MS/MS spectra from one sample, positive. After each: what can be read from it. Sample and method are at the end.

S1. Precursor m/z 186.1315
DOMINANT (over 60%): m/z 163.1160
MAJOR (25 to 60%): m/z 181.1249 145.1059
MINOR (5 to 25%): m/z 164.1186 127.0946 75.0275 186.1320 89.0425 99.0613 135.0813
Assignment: Unknown. Elutes at 332 s.

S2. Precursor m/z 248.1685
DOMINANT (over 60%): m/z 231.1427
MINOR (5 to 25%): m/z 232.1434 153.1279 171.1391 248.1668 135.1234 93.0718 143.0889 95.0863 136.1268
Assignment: Best ion formula, uncertain: C12H26NO2S+. A better scan would help confirm this. Estimated probability 0.79. Elutes at 337 s.
Peak assignments: 95.0863 = C7H11+; 143.0889 = C8H15S+; 153.1279 = C10H17O+; 171.1391 = C10H19O2+; 231.1427 = C12H23O2S+; 248.1668 = C12H26NO2S+ (precursor)

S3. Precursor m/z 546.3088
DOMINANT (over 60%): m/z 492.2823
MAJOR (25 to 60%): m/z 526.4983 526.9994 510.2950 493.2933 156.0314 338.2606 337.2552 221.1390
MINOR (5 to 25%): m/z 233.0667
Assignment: Best ion formula, uncertain: C27H48NO8S+. Elutes at 338 s.

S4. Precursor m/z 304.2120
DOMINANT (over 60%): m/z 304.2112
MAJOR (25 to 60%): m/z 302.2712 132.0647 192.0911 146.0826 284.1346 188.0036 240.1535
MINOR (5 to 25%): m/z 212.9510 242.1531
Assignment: By mass alone: 146.0826 C6H12NO3+. Elutes at 338 s.

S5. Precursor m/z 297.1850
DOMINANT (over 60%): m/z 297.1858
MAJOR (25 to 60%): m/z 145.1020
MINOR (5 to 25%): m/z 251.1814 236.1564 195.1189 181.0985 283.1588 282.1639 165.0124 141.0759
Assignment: Composition C20H25O2+; not identified further. Elutes at 359 s.

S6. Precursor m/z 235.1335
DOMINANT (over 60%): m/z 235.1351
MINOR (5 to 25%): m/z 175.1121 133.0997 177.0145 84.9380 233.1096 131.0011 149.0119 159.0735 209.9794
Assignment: Best ion formula, uncertain: C14H19O3+. Elutes at 360 s.

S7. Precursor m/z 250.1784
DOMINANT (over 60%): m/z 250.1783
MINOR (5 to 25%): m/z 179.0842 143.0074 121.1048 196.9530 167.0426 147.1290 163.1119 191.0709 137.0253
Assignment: Best ion formula, uncertain: C13H25NNaO2+. This ion alone may not settle the call. Much of the strong signal is not assigned to this ion. Elutes at 381 s.

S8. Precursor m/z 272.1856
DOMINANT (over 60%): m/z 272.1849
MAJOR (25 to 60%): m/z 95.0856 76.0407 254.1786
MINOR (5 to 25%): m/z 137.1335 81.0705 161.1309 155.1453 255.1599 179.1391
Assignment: Losses from the precursor: NH3 to 255.1599. By mass alone: 137.1335 C10H17+, 95.0856 C7H11+, 81.0705 C6H9+. Elutes at 383 s.

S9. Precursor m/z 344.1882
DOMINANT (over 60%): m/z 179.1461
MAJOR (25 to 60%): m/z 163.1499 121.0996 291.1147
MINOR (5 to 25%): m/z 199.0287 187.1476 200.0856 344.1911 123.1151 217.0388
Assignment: Best ion formula, uncertain: C17H30NO4S+. A better scan would help confirm this. Much of the strong signal is not assigned to this ion. Elutes at 386 s.

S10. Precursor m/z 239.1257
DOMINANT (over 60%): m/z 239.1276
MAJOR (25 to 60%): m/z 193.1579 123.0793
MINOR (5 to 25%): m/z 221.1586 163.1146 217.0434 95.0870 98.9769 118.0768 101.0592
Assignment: Best ion formula, uncertain: C11H20NaO4+. This ion alone may not settle the call. Elutes at 387 s.

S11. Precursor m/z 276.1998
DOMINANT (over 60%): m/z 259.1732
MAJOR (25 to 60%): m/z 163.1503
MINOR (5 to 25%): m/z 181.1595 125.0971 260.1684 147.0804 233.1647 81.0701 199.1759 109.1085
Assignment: No annotation. Elutes at 389 s.

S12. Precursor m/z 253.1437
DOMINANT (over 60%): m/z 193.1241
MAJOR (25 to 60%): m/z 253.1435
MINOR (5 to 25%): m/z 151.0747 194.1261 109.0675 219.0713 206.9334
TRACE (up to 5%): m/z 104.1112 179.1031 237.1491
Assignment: Losses from the precursor: C2H4O2 to 193.1241. Tentative formulas, best first: C14H21O4+ (score 0.32, explains 33%). Elutes at 403 s.

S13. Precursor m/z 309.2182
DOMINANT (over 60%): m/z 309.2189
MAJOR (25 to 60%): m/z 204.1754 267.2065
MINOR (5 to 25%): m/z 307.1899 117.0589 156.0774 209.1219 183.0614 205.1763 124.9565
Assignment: No annotation. Elutes at 422 s.

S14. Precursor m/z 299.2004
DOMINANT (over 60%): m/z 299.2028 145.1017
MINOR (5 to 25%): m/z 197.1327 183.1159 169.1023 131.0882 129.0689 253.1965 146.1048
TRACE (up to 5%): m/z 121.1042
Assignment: Composition C20H27O2+; not identified further. A better scan would help confirm this. Estimated probability 0.96. Elutes at 422 s.
Chance of each structure: CC(C)(O)c1ccc2c(c1)CCC1C(C)(C(=O)O)CCCC21C as [M+H-H2O]+ (0.24); C=C(C)c1ccc2c(c1)CCC1C(C)(C(=O)O)CCCC21C as [M+H]+ (0.06); CC(=O)OC1CCC2C3CCC4=CCCCC4=C3C=CC12C as [M+H]+ (0.04); something else (0.66)
Peak assignments: 145.1017 = C11H13+; 169.1023 = C13H13+; 197.1327 = C15H17+; 253.1965 = C19H25+; 299.2028 = C20H27O2+ (precursor)

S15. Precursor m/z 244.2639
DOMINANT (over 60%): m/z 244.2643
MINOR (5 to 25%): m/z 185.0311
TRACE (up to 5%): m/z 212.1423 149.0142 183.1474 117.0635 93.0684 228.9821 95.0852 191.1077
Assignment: Best ion formula, uncertain: C15H34NO+. A better scan would help confirm this. Elutes at 423 s.

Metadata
Source: Mus musculus
Acquired on: maXis 4G
Dose: undiluted
Material: peripheral blood plasma
Extract: methanol
Setting: germ-free
Study: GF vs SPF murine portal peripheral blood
